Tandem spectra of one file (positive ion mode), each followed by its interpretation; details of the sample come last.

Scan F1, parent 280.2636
strong (>30%): 67.0549 [C5H7+] 69.0706 [C5H9+] 81.0705 [C6H9+] 83.0862 [C6H11+] 95.0861 [C7H11+] 97.1016 [C7H13+] 109.1015 [C8H13+] 245.2264 [C18H29+ (loss of H2O + NH3)] 263.2370 [C18H31O+ (loss of NH3)] 280.2639 [C18H34NO+ (precursor)]
A weak lead: FA 18:2 amide, C18H33NO, [M+H]+. Confidence 0.66. Energy setting: 30.

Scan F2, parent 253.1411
strong (>30%): 253.1410 [C12H22NaO4+ (precursor)]
medium (5-30%): 66.0095 [C4H2O+•] 211.0941 [C9H16NaO4+ (loss of C3H6)]
weak (<5%): 61.0503
Best ion formula, uncertain: C12H22NaO4+. Confidence 0.54. Energy setting: 30.
Candidates for C12H22O4 [M+Na]+, with the chance of each: Diisopropyl adipate, CC(C)OC(=O)CCCCC(=O)OC(C)C: 0.34; something else: 0.66

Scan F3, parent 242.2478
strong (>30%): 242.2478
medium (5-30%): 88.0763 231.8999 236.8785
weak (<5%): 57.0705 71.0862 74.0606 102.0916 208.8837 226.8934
Best ion formula, uncertain: C15H32NO+. The call may need more than this one scan. Energy setting: 30.

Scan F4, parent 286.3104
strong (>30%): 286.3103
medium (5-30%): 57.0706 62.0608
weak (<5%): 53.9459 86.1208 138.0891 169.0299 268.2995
Composition C18H40NO+; not identified further. Energy setting: 30.

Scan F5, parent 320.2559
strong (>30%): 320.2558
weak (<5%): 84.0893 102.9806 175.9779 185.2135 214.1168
Composition C18H35NNaO2+; not identified further. This ion alone may not settle the call. Energy setting: 30.

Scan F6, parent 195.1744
strong (>30%): 97.0653 [C6H9O+ (loss of C7H14)] 195.1744 [C13H23O+ (precursor)]
medium (5-30%): 69.0342 [C4H5O+] 69.0705 [C5H9+] 79.0547 [C6H7+] 83.0497 [C5H7O+] 93.0702 [C7H9+] 163.0754
weak (<5%): 111.0807 [C7H11O+ (loss of C6H12)] 177.0909
C13H23O+; most likely C13H22O as [M+H]+. No structure assigned. Confidence 0.72. Energy setting: 30.

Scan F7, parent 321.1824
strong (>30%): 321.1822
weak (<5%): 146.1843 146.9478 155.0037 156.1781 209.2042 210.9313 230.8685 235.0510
Composition C20H26NaO2+; not identified further. This ion alone may not settle the call. Energy setting: 30.

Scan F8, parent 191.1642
strong (>30%): 85.1017 [C6H13+] 89.0603 [C4H9O2+] 107.0706 [C4H11O3+ (loss of C6H12)] 167.9772
medium (5-30%): 70.9809 116.9665 139.9824 145.8671 186.8666
C10H23O3+; most likely C10H22O3 as [M+H]+. No structure assigned. The call may need more than this one scan. Confidence 0.70. Energy setting: 30.
Candidates for C10H22O3 [M+H]+, with the chance of each: 2-[2-(Hexyloxy)ethoxy]ethanol, CCCCCCOCCOCCO: 0.37; something else: 0.63

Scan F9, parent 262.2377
strong (>30%): 214.2166 [C13H28NO+ (loss of CH4O2)] 262.2377 [C14H32NO3+ (precursor)]
medium (5-30%): 56.0502 [C3H6N+] 58.0659 [C3H8N+] 74.0608 [C3H8NO+] 88.0763 [C4H10NO+] 122.0814 [C4H12NO3+]
weak (<5%): 57.0706 [C4H9+] 71.0861 118.0865 [C5H12NO2+]
Tentatively N,N-bis(2-hydroxyethyl)decan-1-amine oxide, CCCCCCCCCC[N+]([O-])(CCO)CCO or a related isomer (C14H31NO3, [M+H]+). Confidence 0.64. Energy setting: 30.
Candidates for C14H31NO3 [M+H]+, with the chance of each: N,N-bis(2-hydroxyethyl)decan-1-amine oxide, CCCCCCCCCC[N+]([O-])(CCO)CCO: 0.64; something else: 0.36

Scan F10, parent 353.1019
strong (>30%): 135.0441 [C8H7O2+] 203.0703 [C12H11O3+] 335.0913 353.1014 [C20H17O6+ (precursor)]
medium (5-30%): 160.0519 [C10H8O2+•] 175.0389 [C10H7O3+] 219.0808 [C16H11O+] 277.0858 305.0804 317.0827 [C20H13O4+ (loss of 2 H2O)]
[M+H]+ of C20H16O6; best candidate, uncertain: Savinin, O=C1OCC(Cc2ccc3c(c2)OCO3)C1=Cc1ccc2c(c1)OCO2. Confidence 0.61. Energy setting: 30.
Candidates for C20H16O6 [M+H]+, with the chance of each: Savinin, O=C1OCC(Cc2ccc3c(c2)OCO3)C1=Cc1ccc2c(c1)OCO2: 0.61; O=C1OCC(Cc2ccc3c(c2)OCO3)C1=Cc1cccc2c1OCO2: 0.12; something else: 0.27

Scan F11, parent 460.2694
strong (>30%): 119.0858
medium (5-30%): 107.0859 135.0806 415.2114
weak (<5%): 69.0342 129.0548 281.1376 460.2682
By mass alone: 135.0806 C9H11O+, 119.0858 C9H11+, 107.0859 C8H11+. Formula: undetermined. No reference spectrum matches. Energy setting: 30.

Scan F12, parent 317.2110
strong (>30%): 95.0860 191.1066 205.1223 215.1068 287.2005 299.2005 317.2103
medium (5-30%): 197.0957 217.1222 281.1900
Mass differences fit H2O to 299.2005, CH2O to 287.2005, 2 H2O to 281.1900. By mass alone: 95.0860 C7H11+. Formula: undetermined. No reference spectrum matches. Energy setting: 30.

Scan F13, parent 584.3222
strong (>30%): 278.2476 416.2793 584.3218 [C33H46NO8+ (precursor)]
medium (5-30%): 151.0392 [C8H7O3+] 248.2374 [C17H30N+] 264.2324 [C17H30NO+] 266.2477 398.2685 [C22H38O6+•]
weak (<5%): 64.9234 139.0390 [C7H7O3+]
C33H46NO8+; most likely C33H45NO8 as [M+H]+. No structure assigned. Confidence 0.71. Energy setting: 30.

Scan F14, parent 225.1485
strong (>30%): 225.1485 [C13H21O3+ (precursor)]
weak (<5%): 57.0706 [C4H9+] 81.0704 [C6H9+] 95.0859 [C7H11+] 109.0651 [C7H9O+] 111.0806 [C7H11O+] 123.0806 [C8H11O+] 137.1226 210.1250 [C12H18O3+•]
Best ion formula, uncertain: C13H21O3+. The call may need more than this one scan. Confidence 0.84. Energy setting: 30.

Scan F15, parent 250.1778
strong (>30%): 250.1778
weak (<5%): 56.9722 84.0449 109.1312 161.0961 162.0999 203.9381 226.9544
Composition C13H25NNaO2+; not identified further. This ion alone may not settle the call. Energy setting: 30.

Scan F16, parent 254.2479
strong (>30%): 69.0706 [C5H9+] 83.0862 [C6H11+] 97.1017 [C7H13+] 219.2108 [C16H27+ (loss of H2O + NH3)] 254.2479 [C16H32NO+ (precursor)]
medium (5-30%): 57.0706 [C4H9+] 81.0705 [C6H9+] 95.0861 [C7H11+] 135.1169 [C10H15+] 237.2212 [C16H29O+ (loss of NH3)]
C16H32NO+; most likely C16H31NO as [M+H]+. No structure assigned. Confidence 0.75. Energy setting: 30.

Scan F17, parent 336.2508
strong (>30%): 81.0191 94.0269 [C3H5NNaO+] 180.0995 [C8H15NNaO2+] 336.2507 [C18H35NNaO3+ (precursor)]
medium (5-30%): 108.0424 [C4H7NNaO+] 136.0732 [C6H11NNaO+] 165.1123 194.1151 [C9H17NNaO2+] 220.1307 [C11H19NNaO2+] 318.2400
C18H35NNaO3+; most likely C18H35NO3 as [M+Na]+. No structure assigned. Confidence 0.82. Energy setting: 30.

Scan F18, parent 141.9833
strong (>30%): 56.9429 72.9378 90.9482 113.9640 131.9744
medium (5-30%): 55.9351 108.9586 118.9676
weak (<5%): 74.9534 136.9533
Reads as inorganic or metal-containing ion. Confidence 0.80. Energy setting: 30.

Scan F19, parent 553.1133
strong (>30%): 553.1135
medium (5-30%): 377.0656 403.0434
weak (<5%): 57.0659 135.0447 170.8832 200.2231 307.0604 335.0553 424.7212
C31H21O10+; most likely C31H20O10 as [M+H]+. No structure assigned. Energy setting: 30.

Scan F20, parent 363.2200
strong (>30%): 57.0706 [C4H9+] 71.0862 [C5H11+] 73.0291 [C3H5O2+] 85.1018 [C6H13+] 105.0009 [C3H5O2S+]
medium (5-30%): 55.0185 [C3H3O+] 169.1951 [C12H25+] 177.0216 [C6H9O4S+] 241.2158 363.2207 [C18H35O5S+ (precursor)]
Best ion formula, uncertain: C18H35O5S+. Confidence 0.80. Energy setting: 30.
Candidates for C18H34O5S [M+H]+, with the chance of each: CCCCCCCCCCCCOC(=O)CCS(=O)CCC(=O)O (in silico): 0.17; something else: 0.83

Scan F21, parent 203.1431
strong (>30%): 185.1324 [C14H17+ (loss of H2O)] 203.1431 [C14H19O+ (precursor)]
medium (5-30%): 157.1012 [C12H13+ (loss of C2H6O)] 170.1092 [C13H14+•]
weak (<5%): 78.9626 119.0855 [C9H11+ (loss of C5H8O)] 161.1324 [C12H17+ (loss of C2H2O)]
C14H19O+; most likely C14H18O as [M+H]+. No structure assigned. Confidence 0.70. Energy setting: 30.

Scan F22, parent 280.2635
strong (>30%): 67.0549 [C5H7+] 69.0705 [C5H9+] 81.0705 [C6H9+] 83.0862 [C6H11+] 95.0861 [C7H11+] 97.1017 [C7H13+] 109.1017 [C8H13+] 245.2263 [C18H29+ (loss of H2O + NH3)] 263.2368 280.2636 [C18H34NO+ (precursor)]
A weak lead: FA 18:2 amide, C18H33NO, [M+H]+. Confidence 0.66. Energy setting: 30.

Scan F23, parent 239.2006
strong (>30%): 183.1380 [C11H19O2+ (loss of C4H8)] 239.2004 [C15H27O2+ (precursor)]
medium (5-30%): 67.0549 [C5H7+] 69.0705 [C5H9+] 81.0705 [C6H9+] 85.0290 [C4H5O2+] 95.0861 [C7H11+] 109.0651 [C7H9O+] 109.1014 [C8H13+] 123.1171 [C9H15+]
A weak lead: FA 11:2 ester of butanol, C15H26O2, [M+H]+. Confidence 0.52. Energy setting: 30.

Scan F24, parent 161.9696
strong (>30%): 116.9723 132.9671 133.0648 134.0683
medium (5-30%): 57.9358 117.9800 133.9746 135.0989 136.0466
Reads as inorganic or metal-containing ion. Confidence 0.80. Energy setting: 30.

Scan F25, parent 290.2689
strong (>30%): 242.2477 290.2687 [C16H36NO3+ (precursor)]
medium (5-30%): 56.0502 [C3H6N+] 57.0705 [C4H9+] 74.0607 [C3H8NO+] 88.0762 [C4H10NO+] 122.0814 [C4H12NO3+]
weak (<5%): 58.0659 [C3H8N+] 71.0861 [C5H11+] 118.0864 [C5H12NO2+]
C16H36NO3+; most likely C16H35NO3 as [M+H]+. No structure assigned. Likely class: Organonitrogen compounds. Confidence 0.90. Energy setting: 30.
Candidates for C16H35NO3 [M+H]+, with the chance of each: N,N-bis(2-hydroxyethyl)dodecan-1-amine oxide, CCCCCCCCCCCC[N+]([O-])(CCO)CCO: 0.49; something else: 0.51

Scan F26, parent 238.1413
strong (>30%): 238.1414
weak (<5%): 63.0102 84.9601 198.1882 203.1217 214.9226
Composition C11H21NNaO3+; not identified further. This ion alone may not settle the call. Energy setting: 30.

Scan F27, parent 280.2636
strong (>30%): 55.0550 [C4H7+] 67.0549 [C5H7+] 69.0706 [C5H9+] 81.0705 [C6H9+] 83.0862 [C6H11+] 95.0860 [C7H11+] 109.1015 [C8H13+] 245.2264 [C18H29+ (loss of H2O + NH3)] 263.2369 [C18H31O+ (loss of NH3)] 280.2635 [C18H34NO+ (precursor)]
A weak lead: FA 18:2 amide, C18H33NO, [M+H]+. Confidence 0.66. Energy setting: 30.

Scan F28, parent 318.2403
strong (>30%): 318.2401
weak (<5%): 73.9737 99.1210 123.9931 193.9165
Composition C18H33NNaO2+; not identified further. This ion alone may not settle the call. Energy setting: 30.

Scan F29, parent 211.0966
strong (>30%): 105.0339 [C7H5O+ benzoyl] 149.0598 [C9H9O2+ (loss of C2H6O2)]
medium (5-30%): 116.9663 144.9610
weak (<5%): 53.9635 53.9921 54.9941 57.0306 59.0539 102.0789
Likely 2-(2-Hydroxyethoxy)ethyl benzoate, O=C(OCCOCCO)c1ccccc1 (C11H14O4, [M+H]+). Likely class: Benzene and substituted derivatives. Confidence 0.81. Energy setting: 30.
Candidates for C11H14O4 [M+H]+, with the chance of each: 2-(2-Hydroxyethoxy)ethyl benzoate, O=C(OCCOCCO)c1ccccc1: 0.81; something else: 0.19

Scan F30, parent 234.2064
strong (>30%): 186.1853 [C11H24NO+ (loss of CH4O2)] 234.2063 [C12H28NO3+ (precursor)]
medium (5-30%): 56.0502 [C3H6N+] 74.0607 [C3H8NO+] 88.0763 [C4H10NO+] 122.0814 [C4H12NO3+]
weak (<5%): 57.0706 [C4H9+] 58.0659 [C3H8N+] 71.0862 [C5H11+] 118.0865 [C5H12NO2+]
[M+H]+ of C12H27NO3; best candidate, uncertain: N,N-bis(2-hydroxyethyl)octan-1-amine oxide, CCCCCCCC[N+]([O-])(CCO)CCO. Likely class: Organonitrogen compounds. Confidence 0.53. Energy setting: 30.
Candidates for C12H27NO3 [M+H]+, with the chance of each: N,N-bis(2-hydroxyethyl)octan-1-amine oxide, CCCCCCCC[N+]([O-])(CCO)CCO: 0.53; CCCCC(CC)C[N+]([O-])(CCO)CCO (in silico): 0.03; something else: 0.44

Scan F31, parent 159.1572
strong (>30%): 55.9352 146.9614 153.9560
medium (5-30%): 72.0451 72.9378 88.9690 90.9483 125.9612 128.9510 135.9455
Formula: undetermined. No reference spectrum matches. Energy setting: 30.

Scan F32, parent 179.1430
strong (>30%): 179.1431 [C12H19O+ (precursor)]
medium (5-30%): 59.0499 [C3H7O+] 81.0705 [C6H9+ (loss of C6H10O)] 109.0651 [C7H9O+ (loss of C5H10)] 119.0858 [C9H11+ (loss of C3H8O)] 121.0650 [C8H9O+ (loss of C4H10)] 133.0648 155.9748 161.0965 164.0404
C12H19O+; most likely C12H18O as [M+H]+. No structure assigned. Confidence 0.88. Energy setting: 30.

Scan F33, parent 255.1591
strong (>30%): 195.1380 [C12H19O2+ (loss of C2H4O2)]
medium (5-30%): 57.0706 [C4H9+] 95.0861 [C7H11+] 109.1017 [C8H13+] 137.0961 [C9H13O+] 139.0754 [C8H11O2+] 149.1325 [C11H17+] 151.1481 [C11H19+] 167.1429 [C11H19O+ (loss of C3H4O3)] 255.1589 [C14H23O4+ (precursor)]
C14H23O4+; most likely C14H22O4 as [M+H]+. No structure assigned. Confidence 0.90. Energy setting: 30.

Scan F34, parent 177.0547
strong (>30%): 149.0235 [C8H5O3+ (loss of C2H4)]
medium (5-30%): 59.0499 159.1169
weak (<5%): 121.0287 [C7H5O2+ (loss of C3H4O)] 128.9511 131.0856 146.9613 167.0342
C10H9O3+; most likely C10H8O3 as [M+H]+. No structure assigned. Confidence 0.81. Energy setting: 30.
Candidates for C10H10O4 [M+H-H2O]+, with the chance of each: Monoethyl phthalate, CCOC(=O)c1ccccc1C(=O)O: 0.16; something else: 0.84
